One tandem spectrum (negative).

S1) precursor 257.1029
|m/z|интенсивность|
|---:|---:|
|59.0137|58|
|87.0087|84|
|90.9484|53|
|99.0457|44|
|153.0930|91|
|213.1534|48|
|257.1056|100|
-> Ion formula probably C12H17O6-. The spectrum may be mixed. RT 11.8 min. CE 30.
Structure candidates for C12H18O6 [M-H]-, most likely first: 3,5-diacetyloxy-4-methylcyclohexane-1-carboxylic acid, CC(=O)OC1CC(C(=O)O)CC(OC(C)=O)C1C 0.22; CC(C)=CC(=O)OCCOCCOC1OC2OC12 0.04; CC1(C)C(=O)C1(O)C1(O)C(C)(C)C1(O)C(O)C=O 0.04; other 0.70
Fragment ions: 257.1056 precursor; 153.0930 C9H13O2-; 99.0457 C5H7O2-; 87.0087 C3H3O3-; 59.0137 C2H3O2-

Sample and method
Organism: Caenorhabditis elegans
Acquired on: Thermo Orbitrap ID-X Tribrid
Study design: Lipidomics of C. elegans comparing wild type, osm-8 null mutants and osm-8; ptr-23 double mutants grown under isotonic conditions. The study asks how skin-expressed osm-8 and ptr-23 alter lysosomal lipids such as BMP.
Run details: time: day 1 adult; medium: NGM plates with OP50, 51 mM NaCl; method: negative mode lipidomics, C18; material: whole worms (day 1 adults); genotype: osm-8(dr170) mutant
Study: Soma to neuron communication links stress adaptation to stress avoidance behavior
